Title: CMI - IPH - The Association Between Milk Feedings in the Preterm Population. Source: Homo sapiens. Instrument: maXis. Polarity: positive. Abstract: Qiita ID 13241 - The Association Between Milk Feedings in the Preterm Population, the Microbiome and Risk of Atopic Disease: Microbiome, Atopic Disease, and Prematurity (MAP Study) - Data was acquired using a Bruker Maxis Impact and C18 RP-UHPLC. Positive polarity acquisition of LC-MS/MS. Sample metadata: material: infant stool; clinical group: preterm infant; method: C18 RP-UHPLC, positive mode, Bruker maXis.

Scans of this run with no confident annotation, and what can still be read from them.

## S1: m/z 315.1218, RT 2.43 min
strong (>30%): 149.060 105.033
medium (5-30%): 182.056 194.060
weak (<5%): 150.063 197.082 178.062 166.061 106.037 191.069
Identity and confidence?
[M+H]+ of C18H18O5; probably Diethylene glycol dibenzoate, O=C(OCCOCCOC(=O)c1ccccc1)c1ccccc1 or a near isomer. Estimated probability 0.86.
Assigned peaks: 105.033 = C7H5O+; 149.060 = C9H9O2+; 182.056 = C9H10O4+•
Structure candidates for C18H18O5 [M+H]+, most likely first: 0.41 Diethylene glycol dibenzoate, O=C(OCCOCCOC(=O)c1ccccc1)c1ccccc1; 0.59 none of these

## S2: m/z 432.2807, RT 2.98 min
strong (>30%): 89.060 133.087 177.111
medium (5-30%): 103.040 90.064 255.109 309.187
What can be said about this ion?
Tentatively Nonaethylene glycol, OCCOCCOCCOCCOCCOCCOCCOCCOCCO (C18H38O10, [M+NH4]+). This ion alone may not settle the call. Estimated probability 0.56.
Assigned peaks: 89.060 = C4H9O2+; 133.087 = C6H13O3+

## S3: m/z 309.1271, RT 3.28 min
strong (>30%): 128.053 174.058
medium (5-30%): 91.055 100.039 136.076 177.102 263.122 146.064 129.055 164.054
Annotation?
[M+H]+ of C15H20N2O3S, probably benzylpenilloic acid, CC1(C)SC(CNC(=O)Cc2ccccc2)NC1C(=O)O. Class: Carboxylic acids and derivatives. Estimated probability 0.78.
Assigned peaks: 91.055 = C7H7+ benzyl/tropylium; 100.039 = C4H6NO2+; 128.053 = C6H10NS+; 136.076 = C8H10NO+ (*NC(=O)Cc1ccccc1); 146.064 = C6H12NOS+; 164.054 = C9H10NS+; 174.058 = C7H12NO2S+ (*CC1NC(C(=O)O)C(C)(C)S1); 177.102 = C10H13N2O+; 263.122 = C14H19N2OS+
Structure candidates for C15H20N2O3S [M+H]+, most likely first: 0.78 benzylpenilloic acid, CC1(C)SC(CNC(=O)Cc2ccccc2)NC1C(=O)O; 0.22 none of these

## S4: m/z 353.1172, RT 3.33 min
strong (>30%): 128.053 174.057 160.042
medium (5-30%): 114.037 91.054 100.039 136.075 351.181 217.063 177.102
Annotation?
Tentatively Benzylpenicilloic acid, CC1(C)SC(C(NC(=O)Cc2ccccc2)C(=O)O)NC1C(=O)O (C16H20N2O5S, [M+H]+). Estimated probability 0.68.
Assigned peaks: 91.054 = C7H7+; 100.039 = C4H6NO2+; 114.037 = C5H8NS+; 128.053 = C6H10NS+; 136.075 = C8H10NO+; 160.042 = C6H10NO2S+; 177.102 = C10H13N2O+; 217.063 = C8H13N2O3S+
Structure candidates for C16H20N2O5S [M+H]+, most likely first: 0.68 Benzylpenicilloic acid, CC1(C)SC(C(NC(=O)Cc2ccccc2)C(=O)O)NC1C(=O)O; 0.07 CC1(C)C(C(=O)O)N2C(=O)C(NC(=O)Cc3ccccc3)C2[SH]1O; 0.25 none of these

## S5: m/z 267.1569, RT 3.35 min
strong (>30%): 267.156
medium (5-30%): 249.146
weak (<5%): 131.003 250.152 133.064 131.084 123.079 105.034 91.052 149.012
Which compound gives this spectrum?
Tentatively Brassylic acid, O=C(O)CCCCCCCCCCCC(=O)O or a related isomer (C13H24O4, [M+Na]+). Estimated probability 0.51.
Assigned peaks: 105.034 = C7H5O+; 123.079 = C6H12NaO+; 131.084 = C10H11+; 133.064 = C9H9O+; 249.146 = C13H22NaO3+; 267.156 = C13H24NaO4+ (precursor)
Structure candidates for C13H24O4 [M+Na]+, most likely first: 0.38 Brassylic acid, O=C(O)CCCCCCCCCCCC(=O)O; 0.03 7-Megastigmene-3,5,6,9-tetraol, CC(O)C=CC1(O)C(C)(C)CC(O)CC1(C)O; 0.59 none of these

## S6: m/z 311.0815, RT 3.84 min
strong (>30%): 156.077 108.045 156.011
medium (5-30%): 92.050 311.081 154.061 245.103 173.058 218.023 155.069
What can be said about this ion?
[M+H]+ of C12H14N4O4S, probably Sulfadimethoxine, COc1cc(NS(=O)(=O)c2ccc(N)cc2)nc(OC)n1. Estimated probability 0.79.
Assigned peaks: 92.050 = C6H6N+ (*c1ccc(N)cc1); 108.045 = C6H6NO+; 154.061 = C6H8N3O2+ (*Nc1cc(OC)nc(OC)n1); 156.011 = C6H6NO2S+ (*S(=O)(=O)c1ccc(N)cc1); 156.077 = C6H10N3O2+ (*Nc1cc(OC)nc(OC)n1); 173.058 = C9H7N3O+•; 218.023 = C6H8N3O4S+ (*S(=O)(=O)Nc1cc(OC)nc(OC)n1); 245.103 = C12H13N4O2+; 311.081 = C12H15N4O4S+ (precursor)
Structure candidates for C12H14N4O4S [M+H]+, most likely first: 0.79 Sulfadimethoxine, COc1cc(NS(=O)(=O)c2ccc(N)cc2)nc(OC)n1; 0.09 sulphamoprine, COc1cc(OC)nc(NS(=O)(=O)c2ccc(N)cc2)n1; 0.05 Sulfadoxine, COc1ncnc(NS(=O)(=O)c2ccc(N)cc2)c1OC; 0.07 none of these

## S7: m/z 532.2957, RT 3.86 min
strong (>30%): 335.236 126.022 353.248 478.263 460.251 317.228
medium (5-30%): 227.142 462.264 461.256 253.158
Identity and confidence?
Ion formula C26H46NO8S+; adduct and structure open. Class: Steroids and steroid derivatives. A better scan would help confirm this. Estimated probability 0.97.
Assigned peaks: 126.022 = C2H8NO3S+; 227.142 = C16H19O+; 253.158 = C18H21O+; 335.236 = C24H31O+; 353.248 = C24H33O2+; 460.251 = C26H38NO4S+; 461.256 = C23H41O7S+; 478.263 = C26H40NO5S+

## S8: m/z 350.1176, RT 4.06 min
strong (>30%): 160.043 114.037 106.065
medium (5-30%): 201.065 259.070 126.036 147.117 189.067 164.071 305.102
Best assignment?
[M+H]+ of C16H19N3O4S; probably Ampicillin, CC1(C)SC2C(NC(=O)C(N)c3ccccc3)C(=O)N2C1C(=O)O or a near isomer. Class: Lactams. Estimated probability 0.86.
Assigned peaks: 106.065 = C7H8N+; 114.037 = C5H8NS+; 126.036 = C6H8NS+; 147.117 = C11H15+; 160.043 = C6H10NO2S+; 164.071 = C9H10NO2+; 189.067 = C10H9N2O2+; 201.065 = C11H9N2O2+; 259.070 = C13H11N2O4+
Structure candidates for C16H19N3O4S [M+H]+, most likely first: 0.86 Ampicillin, CC1(C)SC2C(NC(=O)C(N)c3ccccc3)C(=O)N2C1C(=O)O; 0.14 none of these

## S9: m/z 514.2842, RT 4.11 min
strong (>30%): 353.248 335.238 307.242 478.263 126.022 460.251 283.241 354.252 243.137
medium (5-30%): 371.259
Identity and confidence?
Tentatively 7-oxo-taurodeoxycholate, CC(CCC(=O)NCCS(=O)(=O)O)C1CCC2C3C(=O)CC4CC(O)CCC4(C)C3CC(O)C12C (C26H43NO7S, [M+H]+). Class: Steroids and steroid derivatives. Estimated probability 0.67.
Assigned peaks: 126.022 = C2H8NO3S+; 243.137 = C16H19O2+; 283.241 = C21H31+; 307.242 = C23H31+; 335.238 = C24H31O+; 353.248 = C24H33O2+; 460.251 = C26H38NO4S+; 478.263 = C26H40NO5S+
Structure candidates for C26H43NO7S [M+H]+, most likely first: 0.67 7-oxo-taurodeoxycholate, CC(CCC(=O)NCCS(=O)(=O)O)C1CCC2C3C(=O)CC4CC(O)CCC4(C)C3CC(O)C12C; 0.33 none of these

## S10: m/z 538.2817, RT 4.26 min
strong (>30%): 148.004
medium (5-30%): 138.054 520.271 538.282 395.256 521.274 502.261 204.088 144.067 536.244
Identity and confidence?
[M+Na]+ of C26H45NO7S; probably taurohyocholic acid, CC(CCC(=O)NCCS(=O)(=O)O)C1CCC2C3C(O)C(O)C4CC(O)CCC4(C)C3CCC12C or a near isomer. Class: Steroids and steroid derivatives. Estimated probability 0.71.
Assigned peaks: 138.054 = C7H8NO2+; 144.067 = C6H10NO3+; 520.271 = C26H43NNaO6S+; 538.282 = C26H45NNaO7S+ (precursor)
Structure candidates for C26H45NO7S [M+Na]+, most likely first: 0.10 taurohyocholic acid, CC(CCC(=O)NCCS(=O)(=O)O)C1CCC2C3C(O)C(O)C4CC(O)CCC4(C)C3CCC12C; 0.04 CC(CCC(=O)NCCS(=O)(=O)O)C1CCC2C3C(O)CC4CC(O)CCC4(C)C3(O)CCC12C; 0.86 none of these

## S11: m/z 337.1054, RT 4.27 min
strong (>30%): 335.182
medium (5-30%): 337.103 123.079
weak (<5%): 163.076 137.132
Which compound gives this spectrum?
Ion formula C18H18NaO5+; adduct and structure open. This ion alone may not settle the call. Much of the strong signal is not assigned to this ion.

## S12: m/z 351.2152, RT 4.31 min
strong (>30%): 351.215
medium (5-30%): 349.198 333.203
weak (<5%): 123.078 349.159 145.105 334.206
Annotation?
Likely formula C18H32O5 ([M+Na]+, ion C18H32NaO5+).

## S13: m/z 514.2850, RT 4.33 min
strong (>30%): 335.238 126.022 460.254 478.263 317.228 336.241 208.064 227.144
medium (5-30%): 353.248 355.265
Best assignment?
Tentatively 7-oxo-taurodeoxycholate, CC(CCC(=O)NCCS(=O)(=O)O)C1CCC2C3C(=O)CC4CC(O)CCC4(C)C3CC(O)C12C (C26H43NO7S, [M+H]+). Class: Steroids and steroid derivatives. Estimated probability 0.52.
Assigned peaks: 126.022 = C2H8NO3S+; 208.064 = C7H14NO4S+; 227.144 = C16H19O+; 335.238 = C24H31O+; 353.248 = C24H33O2+; 460.254 = C26H38NO4S+; 478.263 = C26H40NO5S+
Structure candidates for C26H43NO7S [M+H]+, most likely first: 0.52 7-oxo-taurodeoxycholate, CC(CCC(=O)NCCS(=O)(=O)O)C1CCC2C3C(=O)CC4CC(O)CCC4(C)C3CC(O)C12C; 0.48 none of these

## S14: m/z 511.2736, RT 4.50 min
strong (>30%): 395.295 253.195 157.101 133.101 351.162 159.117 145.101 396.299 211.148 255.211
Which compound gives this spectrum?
Likely formula C27H42O7S ([M+H]+, ion C27H43O7S+). Estimated probability 0.75.
Assigned peaks: 133.101 = C10H13+; 145.101 = C11H13+; 157.101 = C12H13+; 159.117 = C12H15+; 211.148 = C16H19+; 253.195 = C19H25+; 255.211 = C19H27+; 351.162 = C19H27O4S+

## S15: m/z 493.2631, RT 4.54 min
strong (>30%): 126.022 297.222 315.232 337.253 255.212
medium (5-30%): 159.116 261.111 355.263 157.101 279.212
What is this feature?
Best ion formula, uncertain: C27H41O6S+. This ion alone may not settle the call. Estimated probability 0.62.
Assigned peaks: 157.101 = C12H13+; 159.116 = C12H15+; 255.212 = C19H27+; 261.111 = C15H17O4+; 297.222 = C21H29O+; 315.232 = C21H31O2+; 337.253 = C24H33O+; 355.263 = C24H35O2+

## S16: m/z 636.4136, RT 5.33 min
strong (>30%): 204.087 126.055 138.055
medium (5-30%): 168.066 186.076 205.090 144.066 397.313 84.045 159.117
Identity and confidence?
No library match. No confident formula. Low-mass fragments fit 159.117 C12H15+, 144.066 C6H10NO3+, 84.045 C4H6NO+.

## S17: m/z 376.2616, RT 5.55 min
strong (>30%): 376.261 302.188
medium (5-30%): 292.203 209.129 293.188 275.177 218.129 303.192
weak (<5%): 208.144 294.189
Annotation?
[M+H]+ of C21H33N3O3, probably CC(C)(C)C(=O)Nc1cc(NC(=O)C(C)(C)C)cc(NC(=O)C(C)(C)C)c1. Class: Benzene and substituted derivatives. Estimated probability 0.70.
Assigned peaks: 208.144 = C11H18N3O+; 209.129 = C11H17N2O2+; 218.129 = C12H16N3O+; 275.177 = C16H23N2O2+ (*c1cc(NC(=O)C(C)(C)C)cc(NC(=O)C(C)(C)C)c1); 292.203 = C16H26N3O2+ (*Nc1cc(NC(=O)C(C)(C)C)cc(NC(=O)C(C)(C)C)c1); 376.261 = C21H34N3O3+ (precursor)
Structure candidates for C21H33N3O3 [M+H]+, most likely first: 0.70 CC(C)(C)C(=O)Nc1cc(NC(=O)C(C)(C)C)cc(NC(=O)C(C)(C)C)c1; 0.30 none of these

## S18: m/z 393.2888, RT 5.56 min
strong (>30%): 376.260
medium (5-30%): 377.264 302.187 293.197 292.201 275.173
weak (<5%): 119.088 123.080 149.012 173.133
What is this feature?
Tentatively CC(C)(C)C(=O)Nc1cc(NC(=O)C(C)(C)C)cc(NC(=O)C(C)(C)C)c1 (C21H33N3O3, [M+NH4]+). Class: Benzene and substituted derivatives. Estimated probability 0.64.
Assigned peaks: 123.080 = C8H11O+; 292.201 = C16H26N3O2+; 293.197 = C15H25N4O2+; 302.187 = C19H26O3+•; 376.260 = C21H34N3O3+
Structure candidates for C21H33N3O3 [M+NH4]+, most likely first: 0.64 CC(C)(C)C(=O)Nc1cc(NC(=O)C(C)(C)C)cc(NC(=O)C(C)(C)C)c1; 0.05 N-[3,5-bis(2-methylbutanoylamino)phenyl]-2-methylbutanamide, CCC(C)C(=O)Nc1cc(NC(=O)C(C)CC)cc(NC(=O)C(C)CC)c1; 0.31 none of these

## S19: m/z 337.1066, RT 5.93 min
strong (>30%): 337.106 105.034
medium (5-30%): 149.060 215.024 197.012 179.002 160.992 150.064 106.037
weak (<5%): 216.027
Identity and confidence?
[M+Na]+ of C18H18O5, probably Diethylene glycol dibenzoate, O=C(OCCOCCOC(=O)c1ccccc1)c1ccccc1. Class: Benzene and substituted derivatives. Estimated probability 0.88.
Assigned peaks: 105.034 = C7H5O+ benzoyl; 149.060 = C9H9O2+ (*CCOC(=O)c1ccccc1); 337.106 = C18H18NaO5+ (precursor)
Structure candidates for C18H18O5 [M+Na]+, most likely first: 0.88 Diethylene glycol dibenzoate, O=C(OCCOCCOC(=O)c1ccccc1)c1ccccc1; 0.12 none of these

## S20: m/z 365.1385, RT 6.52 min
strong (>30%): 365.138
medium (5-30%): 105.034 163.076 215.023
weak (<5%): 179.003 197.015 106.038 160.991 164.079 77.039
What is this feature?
Tentatively Di(propylene glycol) dibenzoate, CC(COCC(C)OC(=O)c1ccccc1)OC(=O)c1ccccc1 (C20H22O5, [M+Na]+). Class: Benzene and substituted derivatives. Estimated probability 0.55.
Assigned peaks: 77.039 = C6H5+; 105.034 = C7H5O+; 163.076 = C10H11O2+; 365.138 = C20H22NaO5+ (precursor)
Structure candidates for C20H22O5 [M+Na]+, most likely first: 0.55 Di(propylene glycol) dibenzoate, CC(COCC(C)OC(=O)c1ccccc1)OC(=O)c1ccccc1; 0.16 2-(2-benzoyloxypropoxy)propyl benzoate, CC(COC(=O)c1ccccc1)OCC(C)OC(=O)c1ccccc1; 0.07 2-(1-benzoyloxypropan-2-yloxy)propyl benzoate, CC(COC(=O)c1ccccc1)OC(C)COC(=O)c1ccccc1; 0.22 none of these

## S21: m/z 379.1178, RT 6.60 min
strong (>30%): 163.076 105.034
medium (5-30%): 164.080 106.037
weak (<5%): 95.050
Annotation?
Likely formula C20H20O6 ([M+Na]+, ion C20H20NaO6+). Class: Benzene and substituted derivatives. Estimated probability 0.81.
Assigned peaks: 105.034 = C7H5O+; 163.076 = C10H11O2+
Structure candidates for C20H20O6 [M+Na]+, most likely first: 0.06 CC(COC(=O)C(C)OC(=O)c1ccccc1)OC(=O)c1ccccc1 (in silico); 0.04 CC(COC(=O)c1ccccc1)OC(=O)C(C)OC(=O)c1ccccc1 (in silico); 0.90 none of these

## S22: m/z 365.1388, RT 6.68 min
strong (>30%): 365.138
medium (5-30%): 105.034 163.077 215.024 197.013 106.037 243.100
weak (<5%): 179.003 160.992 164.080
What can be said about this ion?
Tentatively Di(propylene glycol) dibenzoate, CC(COCC(C)OC(=O)c1ccccc1)OC(=O)c1ccccc1 (C20H22O5, [M+Na]+). Estimated probability 0.55.
Assigned peaks: 105.034 = C7H5O+; 163.077 = C10H11O2+; 365.138 = C20H22NaO5+ (precursor)
Structure candidates for C20H22O5 [M+Na]+, most likely first: 0.55 Di(propylene glycol) dibenzoate, CC(COCC(C)OC(=O)c1ccccc1)OC(=O)c1ccccc1; 0.16 2-(2-benzoyloxypropoxy)propyl benzoate, CC(COC(=O)c1ccccc1)OCC(C)OC(=O)c1ccccc1; 0.07 2-(1-benzoyloxypropan-2-yloxy)propyl benzoate, CC(COC(=O)c1ccccc1)OC(C)COC(=O)c1ccccc1; 0.22 none of these

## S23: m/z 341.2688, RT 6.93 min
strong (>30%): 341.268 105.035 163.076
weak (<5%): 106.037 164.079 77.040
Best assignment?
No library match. Ranked ion formulas (unconfirmed): C20H37O4+ (64% of fragment height). Top candidate: [M+H]+ of C20H36O4. If C20H37O4+: fragments: 163.076 C10H11O2+, 105.035 C7H5O+.

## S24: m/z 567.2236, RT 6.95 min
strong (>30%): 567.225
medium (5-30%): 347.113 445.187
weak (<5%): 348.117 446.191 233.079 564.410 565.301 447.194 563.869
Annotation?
Likely formula C29H36O10 ([M+Na]+, ion C29H36NaO10+). Estimated probability 0.82.
Assigned peaks: 233.079 = C11H14NaO4+; 567.225 = C29H36NaO10+ (precursor)

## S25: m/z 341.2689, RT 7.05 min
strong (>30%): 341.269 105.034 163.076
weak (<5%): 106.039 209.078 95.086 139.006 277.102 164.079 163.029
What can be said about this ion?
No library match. Ranked ion formulas (unconfirmed): C20H37O4+ (58% of fragment height). Top candidate: [M+H]+ of C20H36O4. If C20H37O4+: fragment formulas: 163.076 C10H11O2+, 105.034 C7H5O+.

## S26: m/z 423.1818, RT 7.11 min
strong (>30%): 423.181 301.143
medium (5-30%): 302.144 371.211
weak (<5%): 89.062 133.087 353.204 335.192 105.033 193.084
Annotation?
Likely formula C23H28O6 ([M+Na]+, ion C23H28NaO6+). A better scan would help confirm this. Estimated probability 0.74.
Assigned peaks: 105.033 = C7H5O+; 193.084 = C9H14NaO3+; 423.181 = C23H28NaO6+ (precursor)
Structure candidates for C23H28O6 [M+Na]+, most likely first: 0.20 2-[2-(2-benzoyloxypropoxy)propoxy]propyl benzoate, CC(COC(=O)c1ccccc1)OCC(C)OCC(C)OC(=O)c1ccccc1; 0.05 [1-benzoyloxy-2-hydroxy-3-(1-hydroxyethyl)heptyl] benzoate, CCCCC(C(C)O)C(O)C(OC(=O)c1ccccc1)OC(=O)c1ccccc1; 0.04 (1-benzoyloxy-3,5-dihydroxy-4,4-dimethylheptyl) benzoate, CCC(O)C(C)(C)C(O)CC(OC(=O)c1ccccc1)OC(=O)c1ccccc1; 0.04 3-[3-(3-benzoyloxypropoxy)propoxy]propyl benzoate, O=C(OCCCOCCCOCCCOC(=O)c1ccccc1)c1ccccc1; 0.03 (1-benzoyloxy-4-ethyl-3,5-dihydroxyheptyl) benzoate, CCC(O)C(CC)C(O)CC(OC(=O)c1ccccc1)OC(=O)c1ccccc1; 0.64 none of these

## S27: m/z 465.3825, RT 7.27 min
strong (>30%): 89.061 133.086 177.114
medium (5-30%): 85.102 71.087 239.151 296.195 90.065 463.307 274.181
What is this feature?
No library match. No confident formula. Low-mass fragments fit 89.061 C4H9O2+, 85.102 C6H13+, 71.087 C5H11+. Commonly read as 89.061 (polyethylene glycol unit), though other structures fit.

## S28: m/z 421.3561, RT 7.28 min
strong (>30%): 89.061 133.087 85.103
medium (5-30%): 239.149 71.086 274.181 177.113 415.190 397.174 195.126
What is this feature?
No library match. No confident formula. Low-mass fragments fit 133.087 C6H13O3+, 71.086 C5H11+. Commonly read as 133.087 (polyethylene glycol unit), though other structures fit.

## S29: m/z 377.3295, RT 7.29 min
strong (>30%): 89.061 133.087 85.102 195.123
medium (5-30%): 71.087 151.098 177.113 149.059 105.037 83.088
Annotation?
Likely formula C21H44O5 ([M+H]+, ion C21H45O5+). Estimated probability 0.73.
Assigned peaks: 71.087 = C5H11+; 85.102 = C6H13+; 195.123 = C8H19O5+
Structure candidates for C21H44O5 [M+H]+, most likely first: 0.44 2-[2-[2-(2-tridecoxyethoxy)ethoxy]ethoxy]ethanol, CCCCCCCCCCCCCOCCOCCOCCOCCO; 0.56 none of these

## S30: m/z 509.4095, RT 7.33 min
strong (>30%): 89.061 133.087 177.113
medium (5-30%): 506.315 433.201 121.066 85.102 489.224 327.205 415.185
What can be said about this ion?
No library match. No confident formula. Low-mass fragments fit 121.066 C8H9O+, 89.061 C4H9O2+, 85.102 C6H13+. Commonly read as 89.061 (polyethylene glycol unit), though other structures fit.

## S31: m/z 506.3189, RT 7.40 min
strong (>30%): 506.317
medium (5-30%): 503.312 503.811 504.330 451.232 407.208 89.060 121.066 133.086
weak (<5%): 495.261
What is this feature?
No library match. No confident formula. Low-mass fragments fit 121.066 C8H9O+, 89.060 C4H9O2+. Commonly read as 89.060 (polyethylene glycol unit), though other structures fit.

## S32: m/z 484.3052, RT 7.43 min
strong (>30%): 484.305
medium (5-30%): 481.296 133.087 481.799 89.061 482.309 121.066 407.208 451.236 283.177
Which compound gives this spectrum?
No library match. No confident formula. Low-mass fragments fit 133.087 C6H13O3+, 121.066 C8H9O+. Commonly read as 133.087 (polyethylene glycol unit), though other structures fit.

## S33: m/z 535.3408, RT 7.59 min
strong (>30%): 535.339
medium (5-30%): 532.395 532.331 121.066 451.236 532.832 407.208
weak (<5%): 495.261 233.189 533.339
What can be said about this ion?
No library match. No confident formula. Low-mass fragments fit 121.066 C8H9O+.

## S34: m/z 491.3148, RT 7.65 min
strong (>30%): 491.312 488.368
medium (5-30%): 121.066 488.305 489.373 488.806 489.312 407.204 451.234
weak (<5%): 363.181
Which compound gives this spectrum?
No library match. No confident formula. Low-mass fragments fit 121.066 C8H9O+.
